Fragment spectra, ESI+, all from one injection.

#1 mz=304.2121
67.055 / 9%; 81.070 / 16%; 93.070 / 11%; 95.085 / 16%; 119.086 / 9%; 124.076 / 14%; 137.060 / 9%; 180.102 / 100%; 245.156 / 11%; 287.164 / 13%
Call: Fragments with one fitting formula: 95.085 C7H11+, 93.070 C7H9+, 81.070 C6H9+, 67.055 C5H7+. Tentative formulas, best first: C15H30NO5+ (score 0.14, explains 71%). Observed at 3.6 min.

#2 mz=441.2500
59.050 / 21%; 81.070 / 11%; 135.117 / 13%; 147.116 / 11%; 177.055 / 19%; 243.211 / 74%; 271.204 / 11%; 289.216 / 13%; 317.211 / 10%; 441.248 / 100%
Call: Fragments with one fitting formula: 147.116 C11H15+, 135.117 C10H15+, 81.070 C6H9+, 59.050 C3H7O+. Tentative formulas, best first: C24H33N4O4+ (score 0.20, explains 100%). Observed at 3.6 min.

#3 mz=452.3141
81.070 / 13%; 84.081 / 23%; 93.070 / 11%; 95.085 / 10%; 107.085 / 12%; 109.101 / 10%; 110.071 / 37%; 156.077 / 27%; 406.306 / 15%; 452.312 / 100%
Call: Tentative composition C24H42N3O5+. A better scan would help confirm this. Observed at 3.6 min.
Peak formulas, by exact mass: 81.070 = C6H9+; 84.081 = C5H10N+; 93.070 = C7H9+; 95.085 = C7H11+; 107.085 = C8H11+; 109.101 = C8H13+; 110.071 = C5H8N3+; 156.077 = C6H10N3O2+; 406.306 = C23H40N3O3+; 452.312 = precursor

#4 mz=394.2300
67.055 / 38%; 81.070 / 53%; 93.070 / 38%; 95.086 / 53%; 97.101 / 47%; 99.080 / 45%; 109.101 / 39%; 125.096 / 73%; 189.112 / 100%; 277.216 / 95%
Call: Tentative composition C20H32N3O5+. A better scan would help confirm this. Observed at 3.6 min.
Peak formulas, by exact mass: 67.055 = C5H7+; 81.070 = C6H9+; 93.070 = C7H9+; 95.086 = C7H11+; 97.101 = C7H13+; 99.080 = C6H11O+; 109.101 = C8H13+; 125.096 = C8H13O+; 189.112 = C9H17O4+; 277.216 = C18H29O2+

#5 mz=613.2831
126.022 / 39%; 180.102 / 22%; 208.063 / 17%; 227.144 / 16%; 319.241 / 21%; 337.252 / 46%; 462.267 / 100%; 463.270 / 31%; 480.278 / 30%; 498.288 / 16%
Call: Tentatively 3-Sulfocholyltaurine, CC(CCC(=O)NCCS(=O)(=O)O)C1CCC2C3C(O)CC4CC(OS(=O)(=O)O)CCC4(C)C3CC(O)C12C or a related isomer (C26H45NO10S2, [M+NH4]+). Likely class: Steroids and steroid derivatives. Observed at 3.7 min.
Ranked candidates for C26H45NO10S2 [M+NH4]+: 3-Sulfocholyltaurine, CC(CCC(=O)NCCS(=O)(=O)O)C1CCC2C3C(O)CC4CC(OS(=O)(=O)O)CCC4(C)C3CC(O)C12C: 28%; CC(CCC(=O)NCCS(=O)(=O)O)C1CCC2C3C(OS(=O)(=O)O)CC4CC(O)CCC4(C)C3CC(O)C12C: 14%; CC(CCC(=O)NCCS(=O)(=O)O)C1CCC2C3C(O)CC4CC(O)CCC4(C)C3CC(OS(=O)(=O)O)C12C (in silico): 3%; none of these: 55%
Peak formulas, by exact mass: 126.022 = C2H8NO3S+; 180.102 = C10H14NO2+; 208.063 = C7H14NO4S+; 227.144 = C16H19O+; 498.288 = C23H48NO6S2+

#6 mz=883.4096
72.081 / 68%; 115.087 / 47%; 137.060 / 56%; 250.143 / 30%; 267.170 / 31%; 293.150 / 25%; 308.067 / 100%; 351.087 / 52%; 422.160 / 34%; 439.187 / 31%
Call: Fragments with one fitting formula: 115.087 C5H11N2O+, 72.081 C4H10N+. Observed at 3.7 min.

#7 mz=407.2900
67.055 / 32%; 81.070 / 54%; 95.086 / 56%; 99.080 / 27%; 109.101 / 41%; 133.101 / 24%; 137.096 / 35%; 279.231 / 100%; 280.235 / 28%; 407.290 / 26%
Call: Fragments with one fitting formula: 109.101 C8H13+, 95.086 C7H11+, 81.070 C6H9+, 67.055 C5H7+. Observed at 3.8 min.

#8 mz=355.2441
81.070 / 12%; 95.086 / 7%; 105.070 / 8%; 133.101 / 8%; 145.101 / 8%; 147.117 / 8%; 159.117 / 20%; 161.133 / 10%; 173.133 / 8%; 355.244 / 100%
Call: Fragments with one fitting formula: 173.133 C13H17+, 161.133 C12H17+, 159.117 C12H15+, 147.117 C11H15+, 145.101 C11H13+, 105.070 C8H9+, 95.086 C7H11+, 81.070 C6H9+. Observed at 3.8 min.

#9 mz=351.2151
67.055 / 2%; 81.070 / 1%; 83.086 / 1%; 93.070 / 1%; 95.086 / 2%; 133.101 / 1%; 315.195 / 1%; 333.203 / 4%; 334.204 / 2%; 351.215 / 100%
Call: Losses from the precursor: H2O to 333.203, 2 H2O to 315.195. Fragments with one fitting formula: 95.086 C7H11+, 93.070 C7H9+, 83.086 C6H11+, 81.070 C6H9+, 67.055 C5H7+. Observed at 3.9 min.

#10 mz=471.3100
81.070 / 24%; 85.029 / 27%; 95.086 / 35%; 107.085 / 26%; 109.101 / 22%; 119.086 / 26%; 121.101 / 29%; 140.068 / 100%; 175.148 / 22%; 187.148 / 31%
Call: The ion is C29H43O5+. Observed at 4.0 min.
Peak formulas, by exact mass: 81.070 = C6H9+; 85.029 = C4H5O2+; 95.086 = C7H11+; 107.085 = C8H11+; 109.101 = C8H13+; 119.086 = C9H11+; 175.148 = C13H19+; 187.148 = C14H19+

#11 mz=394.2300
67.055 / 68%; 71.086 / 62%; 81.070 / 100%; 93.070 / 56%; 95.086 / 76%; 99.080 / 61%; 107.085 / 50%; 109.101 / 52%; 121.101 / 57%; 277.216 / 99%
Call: Fragments with one fitting formula: 109.101 C8H13+, 107.085 C8H11+, 95.086 C7H11+, 93.070 C7H9+, 81.070 C6H9+, 71.086 C5H11+, 67.055 C5H7+. Observed at 4.0 min.

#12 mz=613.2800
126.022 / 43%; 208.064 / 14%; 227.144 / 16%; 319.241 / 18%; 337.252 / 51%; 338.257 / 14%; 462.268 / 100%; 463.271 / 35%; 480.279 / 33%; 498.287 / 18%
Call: Tentatively 3-Sulfocholyltaurine, CC(CCC(=O)NCCS(=O)(=O)O)C1CCC2C3C(O)CC4CC(OS(=O)(=O)O)CCC4(C)C3CC(O)C12C or a related isomer (C26H45NO10S2, [M+NH4]+). Likely class: Steroids and steroid derivatives. Observed at 4.0 min.
Ranked candidates for C26H45NO10S2 [M+NH4]+: 3-Sulfocholyltaurine, CC(CCC(=O)NCCS(=O)(=O)O)C1CCC2C3C(O)CC4CC(OS(=O)(=O)O)CCC4(C)C3CC(O)C12C: 28%; CC(CCC(=O)NCCS(=O)(=O)O)C1CCC2C3C(OS(=O)(=O)O)CC4CC(O)CCC4(C)C3CC(O)C12C: 14%; CC(CCC(=O)NCCS(=O)(=O)O)C1CCC2C3C(O)CC4CC(O)CCC4(C)C3CC(OS(=O)(=O)O)C12C (in silico): 3%; none of these: 55%
Peak formulas, by exact mass: 126.022 = C2H8NO3S+; 208.064 = C7H14NO4S+; 227.144 = C16H19O+

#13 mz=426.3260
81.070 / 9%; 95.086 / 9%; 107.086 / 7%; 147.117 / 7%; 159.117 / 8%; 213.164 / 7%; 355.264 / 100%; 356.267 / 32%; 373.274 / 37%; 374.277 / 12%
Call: Fragments with one fitting formula: 159.117 C12H15+, 147.117 C11H15+, 107.086 C8H11+, 95.086 C7H11+, 81.070 C6H9+. Observed at 4.1 min.

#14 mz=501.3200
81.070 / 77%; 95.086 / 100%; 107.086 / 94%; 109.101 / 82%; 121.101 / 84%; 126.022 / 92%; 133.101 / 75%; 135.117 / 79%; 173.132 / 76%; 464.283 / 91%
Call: Ion C30H45O6+, likely [M+H]+ of C30H44O6; structure open. A better scan would help confirm this. Observed at 4.1 min.
Peak formulas, by exact mass: 81.070 = C6H9+; 95.086 = C7H11+; 107.086 = C8H11+; 109.101 = C8H13+; 135.117 = C10H15+; 173.132 = C13H17+

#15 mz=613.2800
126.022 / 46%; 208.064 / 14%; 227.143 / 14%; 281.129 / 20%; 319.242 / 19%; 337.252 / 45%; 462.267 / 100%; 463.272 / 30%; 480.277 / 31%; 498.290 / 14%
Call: Tentatively 3-Sulfocholyltaurine, CC(CCC(=O)NCCS(=O)(=O)O)C1CCC2C3C(O)CC4CC(OS(=O)(=O)O)CCC4(C)C3CC(O)C12C or a related isomer (C26H45NO10S2, [M+NH4]+). Observed at 4.4 min.
Ranked candidates for C26H45NO10S2 [M+NH4]+: 3-Sulfocholyltaurine, CC(CCC(=O)NCCS(=O)(=O)O)C1CCC2C3C(O)CC4CC(OS(=O)(=O)O)CCC4(C)C3CC(O)C12C: 27%; CC(CCC(=O)NCCS(=O)(=O)O)C1CCC2C3C(OS(=O)(=O)O)CC4CC(O)CCC4(C)C3CC(O)C12C: 14%; CC(CCC(=O)NCCS(=O)(=O)O)C1CCC2C3C(O)CC4CC(O)CCC4(C)C3CC(OS(=O)(=O)O)C12C (in silico): 3%; none of these: 56%
Peak formulas, by exact mass: 126.022 = C2H8NO3S+; 208.064 = C7H14NO4S+; 227.143 = C16H19O+; 281.129 = C17H17N2O2+; 480.277 = C22H42NO10+; 498.290 = C23H48NO6S2+

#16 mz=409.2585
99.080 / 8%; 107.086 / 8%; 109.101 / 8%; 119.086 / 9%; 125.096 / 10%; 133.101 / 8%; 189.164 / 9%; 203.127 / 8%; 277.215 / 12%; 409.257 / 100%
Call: Tentative composition C23H37O6+. Observed at 4.4 min.
Peak formulas, by exact mass: 99.080 = C6H11O+; 107.086 = C8H11+; 109.101 = C8H13+; 119.086 = C9H11+; 125.096 = C8H13O+; 189.164 = C14H21+; 203.127 = C10H19O4+; 277.215 = C18H29O2+; 409.257 = precursor

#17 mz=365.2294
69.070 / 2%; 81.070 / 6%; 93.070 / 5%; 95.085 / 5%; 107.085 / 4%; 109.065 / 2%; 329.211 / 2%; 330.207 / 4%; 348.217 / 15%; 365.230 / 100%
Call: Tentative composition C19H34NaO5+. Another ion of the same compound would help confirm this. Observed at 4.5 min.
Peak formulas, by exact mass: 69.070 = C5H9+; 81.070 = C6H9+; 93.070 = C7H9+; 95.085 = C7H11+; 107.085 = C8H11+; 109.065 = C7H9O+; 365.230 = precursor

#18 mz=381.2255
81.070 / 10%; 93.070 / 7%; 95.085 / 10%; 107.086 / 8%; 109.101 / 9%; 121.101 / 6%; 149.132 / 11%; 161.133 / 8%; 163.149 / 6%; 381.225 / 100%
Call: Fragments with one fitting formula: 163.149 C12H19+, 161.133 C12H17+, 149.132 C11H17+, 109.101 C8H13+, 107.086 C8H11+, 95.085 C7H11+, 93.070 C7H9+, 81.070 C6H9+. Observed at 4.6 min.

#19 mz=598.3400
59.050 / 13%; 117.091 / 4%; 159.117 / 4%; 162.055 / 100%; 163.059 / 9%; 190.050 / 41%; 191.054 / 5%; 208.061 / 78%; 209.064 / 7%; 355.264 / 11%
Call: Fragments with one fitting formula: 59.050 C3H7O+. Tentative formulas, best first: C31H52NO8S+ (score 0.21, explains 97%). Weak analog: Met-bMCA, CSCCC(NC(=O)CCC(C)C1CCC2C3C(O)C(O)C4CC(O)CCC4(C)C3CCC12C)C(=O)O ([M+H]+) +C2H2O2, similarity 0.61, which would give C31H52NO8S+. Observed at 4.6 min.

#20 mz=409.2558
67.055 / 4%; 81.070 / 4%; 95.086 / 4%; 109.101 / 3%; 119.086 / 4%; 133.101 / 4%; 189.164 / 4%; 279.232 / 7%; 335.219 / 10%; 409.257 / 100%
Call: Ion C21H38NaO6+, likely [M+Na]+ of C21H38O6; structure open. Another ion of the same compound would help confirm this. Observed at 4.6 min.
Peak formulas, by exact mass: 67.055 = C5H7+; 81.070 = C6H9+; 95.086 = C7H11+; 109.101 = C8H13+; 119.086 = C9H11+; 189.164 = C14H21+; 279.232 = C18H31O2+; 335.219 = C18H32NaO4+; 409.257 = precursor

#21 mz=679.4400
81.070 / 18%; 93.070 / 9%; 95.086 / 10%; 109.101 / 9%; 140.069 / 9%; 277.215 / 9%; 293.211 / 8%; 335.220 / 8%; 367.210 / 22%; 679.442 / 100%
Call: Fragments with one fitting formula: 109.101 C8H13+, 95.086 C7H11+, 93.070 C7H9+, 81.070 C6H9+. Observed at 4.7 min.

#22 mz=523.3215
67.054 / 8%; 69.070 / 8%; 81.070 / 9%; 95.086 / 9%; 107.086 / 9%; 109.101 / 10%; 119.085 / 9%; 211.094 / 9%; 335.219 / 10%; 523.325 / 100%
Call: Fragments with one fitting formula: 119.085 C9H11+, 109.101 C8H13+, 107.086 C8H11+, 95.086 C7H11+, 81.070 C6H9+, 69.070 C5H9+, 67.054 C5H7+. Tentative formulas, best first: C24H47N2O10+ (score 0.49, explains 95%). Observed at 4.7 min.

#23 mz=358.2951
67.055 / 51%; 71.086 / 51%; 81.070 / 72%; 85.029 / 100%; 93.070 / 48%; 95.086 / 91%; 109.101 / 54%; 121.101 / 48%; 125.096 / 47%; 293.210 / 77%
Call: Tentative composition C20H40NO4+. Observed at 4.7 min.
Peak formulas, by exact mass: 67.055 = C5H7+; 71.086 = C5H11+; 81.070 = C6H9+; 85.029 = C4H5O2+; 93.070 = C7H9+; 95.086 = C7H11+; 109.101 = C8H13+; 125.096 = C8H13O+

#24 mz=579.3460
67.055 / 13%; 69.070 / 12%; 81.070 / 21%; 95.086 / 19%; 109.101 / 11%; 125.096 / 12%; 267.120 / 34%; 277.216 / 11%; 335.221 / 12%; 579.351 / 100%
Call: Fragments with one fitting formula: 109.101 C8H13+, 95.086 C7H11+, 81.070 C6H9+, 69.070 C5H9+, 67.055 C5H7+. Observed at 4.9 min.

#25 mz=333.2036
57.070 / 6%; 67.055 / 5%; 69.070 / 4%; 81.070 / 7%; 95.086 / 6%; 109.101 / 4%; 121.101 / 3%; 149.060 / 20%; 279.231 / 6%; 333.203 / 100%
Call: Ion C18H30NaO4+, likely [M+Na]+ of C18H30O4; structure open. Observed at 5.0 min.
Peak formulas, by exact mass: 57.070 = C4H9+; 67.055 = C5H7+; 69.070 = C5H9+; 81.070 = C6H9+; 95.086 = C7H11+; 109.101 = C8H13+; 149.060 = C9H9O2+; 333.203 = precursor

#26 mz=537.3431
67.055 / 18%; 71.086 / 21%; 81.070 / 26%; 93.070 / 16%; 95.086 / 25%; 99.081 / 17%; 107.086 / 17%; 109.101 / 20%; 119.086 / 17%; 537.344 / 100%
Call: Tentative composition C28H50NaO8+. A better scan would help confirm this. Observed at 5.0 min.
Peak formulas, by exact mass: 67.055 = C5H7+; 71.086 = C5H11+; 81.070 = C6H9+; 93.070 = C7H9+; 95.086 = C7H11+; 99.081 = C6H11O+; 107.086 = C8H11+; 109.101 = C8H13+; 119.086 = C9H11+; 537.344 = precursor

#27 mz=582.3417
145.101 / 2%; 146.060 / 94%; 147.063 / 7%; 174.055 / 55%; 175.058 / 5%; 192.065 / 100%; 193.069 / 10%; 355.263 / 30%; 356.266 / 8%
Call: Ion C34H48NO7+, likely [M+H]+ of C34H47NO7; structure open. Likely class: Steroids and steroid derivatives. A better scan would help confirm this. Observed at 5.0 min.
Ranked candidates for C34H47NO7 [M+H]+: CC(CCC(=O)O)C1CCC2C3C(O)CC4CC(OC(=O)CC5C(=O)Nc6ccccc65)CCC4(C)C3CC(O)C12C (in silico): 15%; none of these: 85%
Peak formulas, by exact mass: 146.060 = C9H8NO+; 174.055 = C10H8NO2+; 192.065 = C10H10NO3+; 355.263 = C24H35O2+

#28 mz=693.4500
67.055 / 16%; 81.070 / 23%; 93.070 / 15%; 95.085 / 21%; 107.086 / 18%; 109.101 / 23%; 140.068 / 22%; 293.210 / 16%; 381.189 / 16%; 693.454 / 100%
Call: Fragments with one fitting formula: 109.101 C8H13+, 107.086 C8H11+, 95.085 C7H11+, 93.070 C7H9+, 81.070 C6H9+, 67.055 C5H7+. Observed at 5.1 min.

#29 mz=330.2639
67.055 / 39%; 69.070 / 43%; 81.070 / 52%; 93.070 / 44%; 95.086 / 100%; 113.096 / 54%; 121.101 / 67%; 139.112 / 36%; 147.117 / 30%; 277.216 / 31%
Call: Tentatively CCCCCC1OC1CC1OC1CCCCCCCC(=O)O or a related isomer (C18H32O4, [M+NH4]+). Observed at 5.1 min.
Ranked candidates for C18H32O4 [M+NH4]+: CCCCCC1OC1CC1OC1CCCCCCCC(=O)O: 41%; none of these: 59%
Peak formulas, by exact mass: 67.055 = C5H7+; 69.070 = C5H9+; 81.070 = C6H9+; 93.070 = C7H9+; 95.086 = C7H11+; 113.096 = C7H13O+; 139.112 = C9H15O+; 147.117 = C11H15+; 277.216 = C18H29O2+

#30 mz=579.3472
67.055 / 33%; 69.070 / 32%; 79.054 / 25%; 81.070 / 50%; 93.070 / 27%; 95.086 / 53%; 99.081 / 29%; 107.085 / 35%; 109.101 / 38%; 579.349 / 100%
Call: Fragments with one fitting formula: 109.101 C8H13+, 107.085 C8H11+, 95.086 C7H11+, 93.070 C7H9+, 81.070 C6H9+, 79.054 C6H7+, 69.070 C5H9+, 67.055 C5H7+. Tentative formulas, best first: C39H47O4+ (score 0.16, explains 100%). Observed at 5.1 min.

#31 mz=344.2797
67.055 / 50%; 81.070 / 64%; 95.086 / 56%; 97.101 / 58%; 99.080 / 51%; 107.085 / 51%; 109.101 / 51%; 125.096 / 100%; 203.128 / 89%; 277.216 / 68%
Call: Ion C19H38NO4+, likely [M+NH4]+ of C19H34O4; structure open. Likely class: Fatty Acyls. Observed at 5.2 min.
Peak formulas, by exact mass: 67.055 = C5H7+; 81.070 = C6H9+; 95.086 = C7H11+; 97.101 = C7H13+; 99.080 = C6H11O+; 107.085 = C8H11+; 109.101 = C8H13+; 125.096 = C8H13O+; 203.128 = C10H19O4+; 277.216 = C18H29O2+

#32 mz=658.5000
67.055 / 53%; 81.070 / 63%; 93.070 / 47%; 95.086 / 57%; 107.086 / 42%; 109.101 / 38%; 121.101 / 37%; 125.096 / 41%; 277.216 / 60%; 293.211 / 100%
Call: Fragments with one fitting formula: 109.101 C8H13+, 107.086 C8H11+, 95.086 C7H11+, 93.070 C7H9+, 81.070 C6H9+, 67.055 C5H7+. Tentative formulas, best first: C40H68NO6+ (score 0.18, explains 100%). Observed at 5.2 min.

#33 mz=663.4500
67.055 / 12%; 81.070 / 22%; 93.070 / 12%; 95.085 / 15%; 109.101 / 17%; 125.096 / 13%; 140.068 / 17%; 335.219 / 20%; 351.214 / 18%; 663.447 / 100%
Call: Fragments with one fitting formula: 109.101 C8H13+, 95.085 C7H11+, 93.070 C7H9+, 81.070 C6H9+, 67.055 C5H7+. Observed at 5.3 min.

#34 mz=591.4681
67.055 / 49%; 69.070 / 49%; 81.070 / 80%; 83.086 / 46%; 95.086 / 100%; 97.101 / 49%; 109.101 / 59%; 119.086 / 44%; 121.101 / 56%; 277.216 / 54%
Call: Fragments with one fitting formula: 119.086 C9H11+, 109.101 C8H13+, 97.101 C7H13+, 95.086 C7H11+, 83.086 C6H11+, 81.070 C6H9+, 69.070 C5H9+, 67.055 C5H7+. Observed at 5.4 min.

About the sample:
Organism: Mus musculus
Instrument: Q Exactive
Preparation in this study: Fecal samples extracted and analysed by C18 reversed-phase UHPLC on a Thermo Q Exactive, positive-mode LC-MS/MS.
Run details: material: feces; method: C18 RP UHPLC, Q Exactive, positive mode; latitude and longitude as deposited: 42.06 N, 87.67 W; medium: regular chow diet; strain: C57BL/6N; treatment: control (no sleep disruption); time: before sleep disruption
Data set: ONR MouseStudy
Keywords: Sleep Disruption
Repository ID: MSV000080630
